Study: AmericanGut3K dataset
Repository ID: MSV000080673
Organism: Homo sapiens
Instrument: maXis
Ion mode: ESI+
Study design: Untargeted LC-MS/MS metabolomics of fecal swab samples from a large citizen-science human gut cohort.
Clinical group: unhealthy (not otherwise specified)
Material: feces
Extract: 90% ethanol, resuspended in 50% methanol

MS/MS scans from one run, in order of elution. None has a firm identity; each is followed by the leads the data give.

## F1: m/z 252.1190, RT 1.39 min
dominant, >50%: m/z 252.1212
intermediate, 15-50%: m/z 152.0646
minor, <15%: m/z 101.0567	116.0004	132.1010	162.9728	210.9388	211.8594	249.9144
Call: Tentative composition C11H19NNaO4+. This ion alone may not settle the call.

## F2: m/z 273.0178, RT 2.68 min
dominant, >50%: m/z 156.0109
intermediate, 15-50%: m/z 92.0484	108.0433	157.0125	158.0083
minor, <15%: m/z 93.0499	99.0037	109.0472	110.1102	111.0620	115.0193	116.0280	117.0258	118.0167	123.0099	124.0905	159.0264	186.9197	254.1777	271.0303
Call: Ranked ion formulas (unconfirmed): C9H9N2O6S+ (64% of fragment height). Top candidate: [M+H]+ of C9H8N2O6S. Under C9H9N2O6S+: peaks explained: 158.0083 C5H4NO5+, 156.0109 C6H6NO2S+, 108.0433 C6H6NO+, 92.0484 C6H6N+.

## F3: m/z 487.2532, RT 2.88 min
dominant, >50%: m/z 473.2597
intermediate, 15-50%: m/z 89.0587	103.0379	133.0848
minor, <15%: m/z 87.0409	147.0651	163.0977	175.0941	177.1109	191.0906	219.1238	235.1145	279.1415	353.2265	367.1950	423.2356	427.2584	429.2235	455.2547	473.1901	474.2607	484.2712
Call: Fragments with one fitting formula: 103.0379 C4H7O3+, 89.0587 C4H9O2+. Often a marker: 89.0587 (polyethylene glycol unit); isomers are possible.

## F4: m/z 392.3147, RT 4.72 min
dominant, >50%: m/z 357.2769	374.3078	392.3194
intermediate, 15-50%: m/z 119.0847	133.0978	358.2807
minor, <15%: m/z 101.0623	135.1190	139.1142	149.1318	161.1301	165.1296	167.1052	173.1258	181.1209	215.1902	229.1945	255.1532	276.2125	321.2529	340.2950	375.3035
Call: Precursor loses H2O + NH3 to 357.2769. Fragments with one fitting formula: 149.1318 C11H17+, 119.0847 C9H11+.

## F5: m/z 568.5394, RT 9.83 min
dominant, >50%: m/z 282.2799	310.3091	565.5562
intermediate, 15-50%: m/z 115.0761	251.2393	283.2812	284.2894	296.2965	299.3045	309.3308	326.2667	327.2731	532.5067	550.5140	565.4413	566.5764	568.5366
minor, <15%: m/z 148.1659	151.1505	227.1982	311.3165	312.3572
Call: Fragments with one fitting formula: 115.0761 C6H11O2+.
